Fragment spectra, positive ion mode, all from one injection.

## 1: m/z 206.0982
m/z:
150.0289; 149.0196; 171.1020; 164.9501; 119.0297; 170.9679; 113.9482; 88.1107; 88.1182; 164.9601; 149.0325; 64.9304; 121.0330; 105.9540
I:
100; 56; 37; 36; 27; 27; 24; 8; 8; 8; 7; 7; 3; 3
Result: Formula: undetermined. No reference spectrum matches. Eluted at 659 s.

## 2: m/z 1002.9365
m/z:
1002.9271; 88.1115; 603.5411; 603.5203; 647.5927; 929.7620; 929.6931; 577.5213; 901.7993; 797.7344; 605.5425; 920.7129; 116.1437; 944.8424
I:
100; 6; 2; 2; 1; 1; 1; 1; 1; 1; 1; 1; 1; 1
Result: By mass alone: 116.1437 C7H18N+, 88.1115 C5H14N+. Formula: undetermined. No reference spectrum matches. Eluted at 668 s.

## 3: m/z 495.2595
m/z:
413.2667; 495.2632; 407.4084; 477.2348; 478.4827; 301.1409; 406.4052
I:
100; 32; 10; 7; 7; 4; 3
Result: Candidate ion formulas, none certain: C26H39O9+ (score 0.13, explains 47%). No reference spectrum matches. Eluted at 743 s.

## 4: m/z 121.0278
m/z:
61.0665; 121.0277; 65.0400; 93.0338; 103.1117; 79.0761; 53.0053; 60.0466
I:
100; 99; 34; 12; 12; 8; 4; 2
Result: The ion is C7H5O2+. Eluted at 751 s.

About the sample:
Organism or sample type: Mus musculus
Time: 24 weeks of age
Strain: C57BL/6
Treatment: high-fat diet plus streptozotocin
Material: sciatic nerve
Data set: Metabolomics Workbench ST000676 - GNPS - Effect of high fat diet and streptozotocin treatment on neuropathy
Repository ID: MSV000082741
